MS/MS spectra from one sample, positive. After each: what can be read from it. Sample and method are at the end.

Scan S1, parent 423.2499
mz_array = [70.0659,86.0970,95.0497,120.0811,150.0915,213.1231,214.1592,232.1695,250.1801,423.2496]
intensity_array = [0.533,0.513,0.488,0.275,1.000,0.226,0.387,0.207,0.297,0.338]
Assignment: By mass alone: 150.0915 C9H12NO+, 120.0811 C8H10N+, 95.0497 C6H7O+, 86.0970 C5H12N+. Formula: undetermined. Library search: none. It comes off at 495 s.

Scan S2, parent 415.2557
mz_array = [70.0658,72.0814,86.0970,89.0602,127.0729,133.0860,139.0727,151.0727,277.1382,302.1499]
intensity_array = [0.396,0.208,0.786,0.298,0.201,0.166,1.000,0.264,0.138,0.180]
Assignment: By mass alone: 133.0860 C6H13O3+, 89.0602 C4H9O2+, 86.0970 C5H12N+, 72.0814 C4H10N+. Formula: undetermined. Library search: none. It comes off at 495 s.

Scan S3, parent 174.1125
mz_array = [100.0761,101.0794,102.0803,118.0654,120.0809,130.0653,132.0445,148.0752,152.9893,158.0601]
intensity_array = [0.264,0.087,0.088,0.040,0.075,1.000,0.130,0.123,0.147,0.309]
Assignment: Likely formula C8H15NO3 ([M+H]+, ion C8H16NO3+). Much of the strong signal is not assigned to this ion. It comes off at 496 s.

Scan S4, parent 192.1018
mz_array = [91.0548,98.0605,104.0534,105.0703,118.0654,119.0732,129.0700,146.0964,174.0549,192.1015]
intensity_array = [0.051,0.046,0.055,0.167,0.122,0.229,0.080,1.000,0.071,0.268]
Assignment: Tentatively 2-[(2-hydroxy-2-phenylethyl)amino]propanoic acid, CC(NCC(O)c1ccccc1)C(=O)O or a related isomer (C11H15NO3, [M+H-H2O]+). (p = 0.57). It comes off at 496 s.
Ranked candidates: 2-[(2-hydroxy-2-phenylethyl)amino]propanoic acid, CC(NCC(O)c1ccccc1)C(=O)O as [M+H-H2O]+, p=36%; 2-[[(E)-2-phenylethenyl]amino]propanoic acid, CC(NC=Cc1ccccc1)C(=O)O as [M+H]+, p=4%; none of these, p=60%
Fragment ions: 192.1015 C11H14NO2+ (precursor); 146.0964 C10H12N+ loss of CH2O2; 129.0700 C10H9+ loss of CH5NO2; 119.0732 C8H9N+•; 118.0654 C8H8N+ loss of C3H6O2; 105.0703 C8H9+ loss of C3H5NO2; 98.0605 C5H8NO+ loss of C6H6O; 91.0548 C7H7+ loss of C4H7NO2

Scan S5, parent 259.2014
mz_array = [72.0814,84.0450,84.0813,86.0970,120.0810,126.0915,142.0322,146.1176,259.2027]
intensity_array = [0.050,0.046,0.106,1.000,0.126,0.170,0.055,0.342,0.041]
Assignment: Tentatively Leu-leu-ome, COC(=O)C(CC(C)C)NC(=O)C(N)CC(C)C or a related isomer (C13H26N2O3, [M+H]+). (p = 0.50). It comes off at 497 s.
Ranked candidates for C13H26N2O3 [M+H]+: Leu-leu-ome, COC(=O)C(CC(C)C)NC(=O)C(N)CC(C)C, p=50%; none of these, p=50%
Fragment ions: 259.2027 C13H27N2O3+ (precursor); 146.1176 C7H16NO2+ loss of C6H11NO; 126.0915 C7H12NO+ loss of C6H15NO2; 120.0810 C8H10N+ loss of C5H17NO3; 86.0970 C5H12N+ loss of C8H15NO3; 84.0813 C5H10N+ loss of C8H17NO3; 84.0450 C4H6NO+ loss of C9H21NO2; 72.0814 C4H10N+ loss of C9H17NO3

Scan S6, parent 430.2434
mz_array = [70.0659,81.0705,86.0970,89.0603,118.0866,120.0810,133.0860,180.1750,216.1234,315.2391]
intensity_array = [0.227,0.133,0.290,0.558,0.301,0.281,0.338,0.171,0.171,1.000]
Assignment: By mass alone: 133.0860 C6H13O3+, 120.0810 C8H10N+, 118.0866 C5H12NO2+, 89.0603 C4H9O2+, 86.0970 C5H12N+, 81.0705 C6H9+. Formula: undetermined. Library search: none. It comes off at 497 s.

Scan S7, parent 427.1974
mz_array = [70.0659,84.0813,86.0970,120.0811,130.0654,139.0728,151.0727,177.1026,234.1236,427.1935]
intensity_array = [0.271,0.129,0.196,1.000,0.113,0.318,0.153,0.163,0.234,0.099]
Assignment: Tentatively Asn-Phe-Phe, NC(=O)CC(N)C(=O)NC(Cc1ccccc1)C(=O)NC(Cc1ccccc1)C(=O)O or a related isomer (C22H26N4O5, [M+H]+). (p = 0.65). It comes off at 498 s.
Ranked candidates for C22H26N4O5 [M+H]+: Asn-Phe-Phe, NC(=O)CC(N)C(=O)NC(Cc1ccccc1)C(=O)NC(Cc1ccccc1)C(=O)O, p=65%; PheGlyGlyPhe, NC(Cc1ccccc1)C(=O)NCC(=O)NCC(=O)NC(Cc1ccccc1)C(=O)O, p=4%; none of these, p=31%
Fragment ions: 427.1935 C22H27N4O5+ (precursor); 234.1236 C12H16N3O2+ loss of C10H11NO3; 177.1026 C10H13N2O+; 130.0654 C9H8N+; 120.0811 C8H10N+; 86.0970 C5H12N+; 84.0813 C5H10N+; 70.0659 C4H8N+

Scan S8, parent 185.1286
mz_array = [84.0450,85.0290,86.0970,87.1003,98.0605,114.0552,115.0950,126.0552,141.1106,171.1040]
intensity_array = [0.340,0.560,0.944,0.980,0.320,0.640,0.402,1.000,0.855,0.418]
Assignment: Likely formula C9H16N2O2 ([M+H]+, ion C9H17N2O2+). (p = 0.80). It comes off at 498 s.
Fragment ions: 126.0552 C6H8NO2+ loss of C3H9N; 114.0552 C5H8NO2+ loss of C4H9N; 98.0605 C5H8NO+ loss of C4H9NO; 86.0970 C5H12N+ loss of C4H5NO2; 85.0290 C4H5O2+ loss of C5H12N2; 84.0450 C4H6NO+ loss of C5H11NO

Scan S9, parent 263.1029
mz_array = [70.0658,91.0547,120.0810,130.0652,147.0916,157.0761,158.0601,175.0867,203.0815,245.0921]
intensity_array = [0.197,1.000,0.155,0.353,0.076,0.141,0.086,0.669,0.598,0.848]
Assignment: Tentatively O=C(O)CC1NC(=O)C(Cc2ccccc2)NC1=O or a related isomer (C13H14N2O4, [M+H]+). Class: Carboxylic acids and derivatives. (p = 0.64). It comes off at 499 s.
Ranked candidates for C13H14N2O4 [M+H]+: O=C(O)CC1NC(=O)C(Cc2ccccc2)NC1=O, p=64%; none of these, p=36%
Fragment ions: 245.0921 C13H13N2O3+ loss of H2O; 203.0815 C11H11N2O2+ loss of C2H4O2; 175.0867 C10H11N2O+ loss of C3H4O3; 158.0601 C10H8NO+ loss of C3H7NO3; 157.0761 C10H9N2+ loss of C3H6O4; 147.0916 C9H11N2+ loss of C4H4O4; 130.0652 C9H8N+ loss of C4H7NO4; 120.0810 C8H10N+ loss of C5H5NO4; 91.0547 C7H7+ loss of C6H8N2O4; 70.0658 C4H8N+ loss of C9H7NO4

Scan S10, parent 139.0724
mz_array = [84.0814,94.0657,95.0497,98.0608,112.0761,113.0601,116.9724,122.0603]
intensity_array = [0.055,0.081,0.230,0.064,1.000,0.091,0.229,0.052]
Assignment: Formula: undetermined. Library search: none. It comes off at 500 s.

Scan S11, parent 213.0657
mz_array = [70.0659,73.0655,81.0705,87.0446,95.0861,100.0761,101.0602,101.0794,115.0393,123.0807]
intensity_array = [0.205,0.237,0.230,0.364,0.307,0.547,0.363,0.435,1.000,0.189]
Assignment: By mass alone: 101.0602 C5H9O2+, 100.0761 C5H10NO+, 87.0446 C4H7O2+, 81.0705 C6H9+. Formula: undetermined. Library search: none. It comes off at 500 s.

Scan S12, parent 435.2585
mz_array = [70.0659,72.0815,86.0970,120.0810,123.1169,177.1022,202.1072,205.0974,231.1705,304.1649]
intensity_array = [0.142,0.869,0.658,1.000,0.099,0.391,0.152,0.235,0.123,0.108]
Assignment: Likely formula C22H34N4O5 ([M+H]+, ion C22H35N4O5+). (p = 0.89). It comes off at 501 s.
Fragment ions: 231.1705 C11H23N2O3+; 205.0974 C11H13N2O2+; 202.1072 C9H16NO4+; 177.1022 C10H13N2O+; 123.1169 C9H15+; 120.0810 C8H10N+; 86.0970 C5H12N+; 72.0815 C4H10N+; 70.0659 C4H8N+

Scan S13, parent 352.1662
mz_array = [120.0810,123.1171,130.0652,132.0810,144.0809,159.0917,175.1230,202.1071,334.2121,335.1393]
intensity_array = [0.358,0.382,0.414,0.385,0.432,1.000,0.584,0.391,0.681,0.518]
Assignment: Tentatively Trp-Phe, NC(Cc1c[nH]c2ccccc12)C(=O)NC(Cc1ccccc1)C(=O)O or a related isomer (C20H21N3O3, [M+H]+). (p = 0.59). It comes off at 502 s.
Ranked candidates for C20H21N3O3 [M+H]+: Trp-Phe, NC(Cc1c[nH]c2ccccc12)C(=O)NC(Cc1ccccc1)C(=O)O, p=59%; H-phe-trp-oh, NC(Cc1ccccc1)C(=O)NC(Cc1c[nH]c2ccccc12)C(=O)O, p=3%; none of these, p=38%
Fragment ions: 335.1393 C20H19N2O3+ loss of NH3; 175.1230 C11H15N2+ loss of C9H7NO3; 159.0917 C10H11N2+ loss of C10H11NO3; 144.0809 C10H10N+; 132.0810 C9H10N+; 130.0652 C9H8N+; 123.1171 C9H15+; 120.0810 C8H10N+

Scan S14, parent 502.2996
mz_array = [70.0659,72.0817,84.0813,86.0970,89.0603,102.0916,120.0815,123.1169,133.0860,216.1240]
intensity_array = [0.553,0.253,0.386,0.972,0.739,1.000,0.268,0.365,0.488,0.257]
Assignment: By mass alone: 133.0860 C6H13O3+, 123.1169 C9H15+, 120.0815 C8H10N+, 102.0916 C5H12NO+, 89.0603 C4H9O2+, 86.0970 C5H12N+, 84.0813 C5H10N+. Candidate ion formulas, none certain: C25H44NO9+ 0.09. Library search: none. It comes off at 503 s.

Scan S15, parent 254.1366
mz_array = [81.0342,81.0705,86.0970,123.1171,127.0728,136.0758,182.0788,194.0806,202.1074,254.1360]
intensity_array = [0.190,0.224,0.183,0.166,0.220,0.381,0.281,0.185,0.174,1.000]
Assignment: By mass alone: 123.1171 C9H15+, 86.0970 C5H12N+, 81.0705 C6H9+. Formula: undetermined. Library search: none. It comes off at 504 s.

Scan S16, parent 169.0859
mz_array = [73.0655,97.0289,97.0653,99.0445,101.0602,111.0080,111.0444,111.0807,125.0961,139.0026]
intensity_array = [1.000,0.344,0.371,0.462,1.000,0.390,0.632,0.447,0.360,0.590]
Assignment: Neutral losses: CO2 to 125.0961. By mass alone: 125.0961 C8H13O+, 111.0807 C7H11O+, 111.0444 C6H7O2+, 111.0080 C5H3O3+, 101.0602 C5H9O2+, 99.0445 C5H7O2+, 97.0653 C6H9O+, 97.0289 C5H5O2+. Formula: undetermined. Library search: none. It comes off at 504 s.

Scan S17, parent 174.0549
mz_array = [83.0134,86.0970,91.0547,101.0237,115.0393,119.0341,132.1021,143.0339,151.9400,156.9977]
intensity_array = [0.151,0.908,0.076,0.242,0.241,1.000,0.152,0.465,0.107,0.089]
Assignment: Ion formula probably C10H8NO2+. Much of the strong signal is not assigned to this ion. It comes off at 505 s.

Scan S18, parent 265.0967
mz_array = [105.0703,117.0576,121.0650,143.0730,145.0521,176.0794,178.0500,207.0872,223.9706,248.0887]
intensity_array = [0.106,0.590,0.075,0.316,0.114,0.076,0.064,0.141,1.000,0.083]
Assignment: By mass alone: 121.0650 C8H9O+, 105.0703 C8H9+. Formula: undetermined. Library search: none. It comes off at 506 s.

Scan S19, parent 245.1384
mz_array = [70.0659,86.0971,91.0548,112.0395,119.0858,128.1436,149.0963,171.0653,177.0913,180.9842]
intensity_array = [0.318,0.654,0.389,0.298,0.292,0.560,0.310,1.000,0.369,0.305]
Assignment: By mass alone: 86.0971 C5H12N+. Formula: undetermined. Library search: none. It comes off at 506 s.

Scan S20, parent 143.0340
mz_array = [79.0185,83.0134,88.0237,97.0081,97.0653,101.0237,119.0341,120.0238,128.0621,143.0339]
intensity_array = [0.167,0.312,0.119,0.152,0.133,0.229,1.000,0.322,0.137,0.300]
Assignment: The ion is C6H7O4+. It comes off at 507 s.

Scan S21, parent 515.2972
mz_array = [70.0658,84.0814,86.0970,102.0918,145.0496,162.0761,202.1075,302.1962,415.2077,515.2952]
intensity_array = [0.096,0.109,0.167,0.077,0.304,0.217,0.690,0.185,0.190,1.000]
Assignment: By mass alone: 145.0496 C6H9O4+, 102.0918 C5H12NO+, 86.0970 C5H12N+, 84.0814 C5H10N+, 70.0658 C4H8N+. Formula: undetermined. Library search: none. It comes off at 507 s.

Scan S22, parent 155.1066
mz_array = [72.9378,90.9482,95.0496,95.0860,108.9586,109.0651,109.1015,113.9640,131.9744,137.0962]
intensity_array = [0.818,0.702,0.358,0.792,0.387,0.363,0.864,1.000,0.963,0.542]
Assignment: Likely formula C9H14O2 ([M+H]+, ion C9H15O2+). (p = 0.82). It comes off at 508 s.
Ranked candidates for C9H14O2 [M+H]+: 4-Oxo-2-nonenal, CCCCCC(=O)C=CC=O, p=6%; 5-pentyl-3H-furan-2-one, CCCCCC1=CCC(=O)O1, p=6%; 2-propan-2-ylcyclohexane-1,4-dione, CC(C)C1CC(=O)CCC1=O, p=3%; none of these, p=85%
Fragment ions: 137.0962 C9H13O+ loss of H2O; 109.1015 C8H13+ loss of CH2O2; 109.0651 C7H9O+ loss of C2H6O; 95.0860 C7H11+ loss of C2H4O2; 95.0496 C6H7O+ loss of C3H8O

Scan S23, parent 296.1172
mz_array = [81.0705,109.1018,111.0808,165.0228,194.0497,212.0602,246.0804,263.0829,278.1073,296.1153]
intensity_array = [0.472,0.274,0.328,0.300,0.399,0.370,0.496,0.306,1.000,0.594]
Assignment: Neutral losses: H2O to 278.1073. By mass alone: 111.0808 C7H11O+, 109.1018 C8H13+, 81.0705 C6H9+. Formula: undetermined. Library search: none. It comes off at 509 s.

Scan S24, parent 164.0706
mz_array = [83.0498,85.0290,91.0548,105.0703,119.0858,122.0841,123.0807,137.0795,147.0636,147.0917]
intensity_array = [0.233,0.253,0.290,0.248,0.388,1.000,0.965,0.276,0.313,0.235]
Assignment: Ion formula probably C9H10NO2+. This spectrum alone may not be enough to confirm it. Much of the strong signal is not assigned to this ion. It comes off at 509 s.

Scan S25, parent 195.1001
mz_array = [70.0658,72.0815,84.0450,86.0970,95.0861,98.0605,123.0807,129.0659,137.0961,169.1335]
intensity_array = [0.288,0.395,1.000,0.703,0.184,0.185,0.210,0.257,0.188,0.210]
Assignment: By mass alone: 137.0961 C9H13O+, 129.0659 C5H9N2O2+, 123.0807 C8H11O+, 95.0861 C7H11+, 86.0970 C5H12N+. Formula: undetermined. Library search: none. It comes off at 510 s.

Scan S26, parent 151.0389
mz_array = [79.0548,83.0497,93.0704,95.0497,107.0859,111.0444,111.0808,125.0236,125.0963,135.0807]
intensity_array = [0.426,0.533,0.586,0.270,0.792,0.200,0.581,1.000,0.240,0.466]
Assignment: Ion formula probably C8H7O3+. Much of the strong signal is not assigned to this ion. It comes off at 511 s.

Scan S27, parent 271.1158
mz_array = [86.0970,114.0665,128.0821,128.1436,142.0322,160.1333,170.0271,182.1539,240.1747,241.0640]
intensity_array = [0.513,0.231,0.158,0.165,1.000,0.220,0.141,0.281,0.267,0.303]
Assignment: By mass alone: 128.0821 C5H10N3O+, 114.0665 C4H8N3O+, 86.0970 C5H12N+. Formula: undetermined. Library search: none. It comes off at 512 s.

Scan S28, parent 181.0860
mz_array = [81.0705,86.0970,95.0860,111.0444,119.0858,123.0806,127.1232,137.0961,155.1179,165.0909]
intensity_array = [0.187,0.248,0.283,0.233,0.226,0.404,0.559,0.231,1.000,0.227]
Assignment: Neutral losses: CO2 to 137.0961, C3H2O3 to 95.0860. By mass alone: 137.0961 C9H13O+, 123.0806 C8H11O+, 119.0858 C9H11+, 111.0444 C6H7O2+, 95.0860 C7H11+, 81.0705 C6H9+. Formula: undetermined. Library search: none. It comes off at 512 s.

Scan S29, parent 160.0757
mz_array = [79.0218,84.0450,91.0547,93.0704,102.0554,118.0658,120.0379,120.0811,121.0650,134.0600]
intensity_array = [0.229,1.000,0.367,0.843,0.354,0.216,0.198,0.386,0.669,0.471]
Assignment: Likely formula C10H9NO ([M+H]+, ion C10H10NO+). (p = 0.83). It comes off at 513 s.
Fragment ions: 134.0600 C8H8NO+ loss of C2H2; 121.0650 C8H9O+ loss of C2HN; 118.0658 C8H8N+ loss of C2H2O; 93.0704 C7H9+ loss of C3HNO; 91.0547 C7H7+ loss of C3H3NO; 84.0450 C4H6NO+ loss of C6H4

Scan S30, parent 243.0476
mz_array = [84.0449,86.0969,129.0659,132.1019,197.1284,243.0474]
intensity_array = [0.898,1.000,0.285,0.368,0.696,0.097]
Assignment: By mass alone: 84.0449 C4H6NO+. Formula: undetermined. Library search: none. It comes off at 513 s.

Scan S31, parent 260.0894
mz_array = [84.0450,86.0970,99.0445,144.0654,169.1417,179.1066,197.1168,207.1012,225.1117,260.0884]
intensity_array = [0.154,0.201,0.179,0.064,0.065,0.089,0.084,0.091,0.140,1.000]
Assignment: By mass alone: 144.0654 C6H10NO3+, 99.0445 C5H7O2+, 86.0970 C5H12N+, 84.0450 C4H6NO+. Candidate ion formulas, none certain: C7H19NO7P+ 0.28. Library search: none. It comes off at 514 s.

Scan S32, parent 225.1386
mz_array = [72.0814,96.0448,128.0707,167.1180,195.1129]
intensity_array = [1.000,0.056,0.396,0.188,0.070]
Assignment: Ion formula probably C15H17N2+. (p = 0.73). It comes off at 514 s.
Fragment ions: 72.0814 C4H10N+ loss of C11H7N

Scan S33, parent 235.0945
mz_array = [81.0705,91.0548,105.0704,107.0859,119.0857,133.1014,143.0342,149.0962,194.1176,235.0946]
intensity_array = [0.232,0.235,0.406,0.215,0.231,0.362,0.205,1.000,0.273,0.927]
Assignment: By mass alone: 149.0962 C10H13O+, 143.0342 C6H7O4+, 133.1014 C10H13+, 119.0857 C9H11+, 107.0859 C8H11+, 105.0704 C8H9+, 91.0548 C7H7+, 81.0705 C6H9+. Formula: undetermined. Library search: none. It comes off at 515 s.

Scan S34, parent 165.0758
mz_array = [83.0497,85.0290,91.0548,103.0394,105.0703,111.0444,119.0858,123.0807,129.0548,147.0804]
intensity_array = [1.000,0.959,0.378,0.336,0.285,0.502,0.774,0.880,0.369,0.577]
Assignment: Likely formula C6H12O5 ([M+H]+, ion C6H13O5+). It comes off at 516 s.

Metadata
Listed for the study as a whole: Fungi, Bacteria, Eukaryota
Preparation in this study: Sediment extracts analysed by UHPLC coupled to Q Exactive Orbitrap mass spectrometer.
Method: UHPLC Q Exactive Orbitrap
Material: ocean sediment
Project: Ocean Sediments
